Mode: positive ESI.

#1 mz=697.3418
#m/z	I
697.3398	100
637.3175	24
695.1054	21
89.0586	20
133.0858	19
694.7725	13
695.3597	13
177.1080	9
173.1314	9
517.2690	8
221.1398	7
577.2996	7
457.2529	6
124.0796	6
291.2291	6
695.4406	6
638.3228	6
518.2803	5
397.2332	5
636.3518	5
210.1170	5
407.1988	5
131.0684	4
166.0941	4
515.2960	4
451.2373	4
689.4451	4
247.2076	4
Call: Ion formula probably C33H54NaO14+. This scan alone may not settle the call. RT = 370 s

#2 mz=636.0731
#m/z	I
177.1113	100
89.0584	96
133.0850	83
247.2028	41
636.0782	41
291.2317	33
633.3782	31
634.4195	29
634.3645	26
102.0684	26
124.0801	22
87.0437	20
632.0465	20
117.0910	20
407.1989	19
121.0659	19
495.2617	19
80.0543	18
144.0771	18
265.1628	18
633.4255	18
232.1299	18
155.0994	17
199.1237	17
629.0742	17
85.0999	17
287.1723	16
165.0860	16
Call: Small ions: 117.0910 C6H13O2+, 89.0584 C4H9O2+, 87.0437 C4H7O2+, 85.0999 C6H13+. Possible markers: 89.0584 (polyethylene glycol unit). RT = 370 s

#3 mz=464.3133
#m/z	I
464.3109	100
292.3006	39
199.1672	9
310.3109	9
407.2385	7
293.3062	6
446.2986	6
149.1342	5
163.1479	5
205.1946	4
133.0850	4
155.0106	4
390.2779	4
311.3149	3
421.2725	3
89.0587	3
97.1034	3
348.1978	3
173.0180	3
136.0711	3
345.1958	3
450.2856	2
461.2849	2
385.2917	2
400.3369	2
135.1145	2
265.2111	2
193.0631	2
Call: Ion C23H47NO6P+, likely [M+H]+ of C23H46NO6P; structure open. RT = 369 s

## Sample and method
Source: Homo sapiens
Acquired on: maXis impact HD
Material: stool (fecal swab)
Method: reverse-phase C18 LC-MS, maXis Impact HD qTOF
Extract: 90% ethanol-water
Data set: American Gut Phase 1 - Metabolomics
Keywords: human, stool, fecal, metabolome
MassIVE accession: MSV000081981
